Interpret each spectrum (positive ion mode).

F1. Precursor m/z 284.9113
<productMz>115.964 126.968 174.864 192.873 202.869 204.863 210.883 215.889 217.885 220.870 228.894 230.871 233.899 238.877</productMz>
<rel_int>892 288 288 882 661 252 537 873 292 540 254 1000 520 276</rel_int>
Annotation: Likely inorganic or metal-containing ion. Estimated probability 0.80. Eluted at 641 s.

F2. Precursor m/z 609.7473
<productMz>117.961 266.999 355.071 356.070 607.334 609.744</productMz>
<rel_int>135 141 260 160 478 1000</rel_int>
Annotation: Likely siloxane background ion. A better scan would help confirm this. Estimated probability 0.93. Eluted at 616 s.

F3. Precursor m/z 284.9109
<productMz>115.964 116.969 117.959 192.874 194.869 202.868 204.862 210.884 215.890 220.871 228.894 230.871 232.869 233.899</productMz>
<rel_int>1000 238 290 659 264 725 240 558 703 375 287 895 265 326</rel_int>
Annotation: Likely inorganic or metal-containing ion. Estimated probability 0.80. Eluted at 609 s.

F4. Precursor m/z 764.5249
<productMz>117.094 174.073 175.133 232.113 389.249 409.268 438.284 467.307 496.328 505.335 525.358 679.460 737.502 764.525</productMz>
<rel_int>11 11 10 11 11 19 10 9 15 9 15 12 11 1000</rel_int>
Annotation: Tentative composition C43H75NO8P+. A better scan would help confirm this. Estimated probability 0.69. Eluted at 639 s.
Peaks: 764.525 precursor; 505.335 C26H50O7P+; 232.113 C17H14N+; 175.133 C9H19O3+

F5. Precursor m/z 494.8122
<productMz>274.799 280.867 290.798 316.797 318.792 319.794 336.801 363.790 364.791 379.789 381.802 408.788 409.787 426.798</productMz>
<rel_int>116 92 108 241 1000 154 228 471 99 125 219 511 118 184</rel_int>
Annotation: Likely inorganic or metal-containing ion. Estimated probability 0.80. Eluted at 628 s.

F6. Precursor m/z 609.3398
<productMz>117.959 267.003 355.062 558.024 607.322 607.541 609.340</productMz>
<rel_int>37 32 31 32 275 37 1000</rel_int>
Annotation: Tentative composition C34H50NaO8+. A better scan would help confirm this. Eluted at 601 s.

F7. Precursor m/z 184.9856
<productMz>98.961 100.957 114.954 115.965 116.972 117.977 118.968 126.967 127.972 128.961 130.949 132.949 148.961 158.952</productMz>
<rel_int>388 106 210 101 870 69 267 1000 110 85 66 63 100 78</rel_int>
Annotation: Likely inorganic or metal-containing ion. Estimated probability 0.80. Eluted at 644 s.

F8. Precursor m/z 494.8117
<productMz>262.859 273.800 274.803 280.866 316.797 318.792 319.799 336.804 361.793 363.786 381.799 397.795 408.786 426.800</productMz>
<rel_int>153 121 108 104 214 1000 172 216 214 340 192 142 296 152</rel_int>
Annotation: Likely inorganic or metal-containing ion. Estimated probability 0.80. Eluted at 595 s.

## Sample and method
Sample origin: Homo sapiens
Mass spectrometer: maXis
Treatment: after probiotic supplement
Material: rectal swab
Clinical group: pregnant
Method: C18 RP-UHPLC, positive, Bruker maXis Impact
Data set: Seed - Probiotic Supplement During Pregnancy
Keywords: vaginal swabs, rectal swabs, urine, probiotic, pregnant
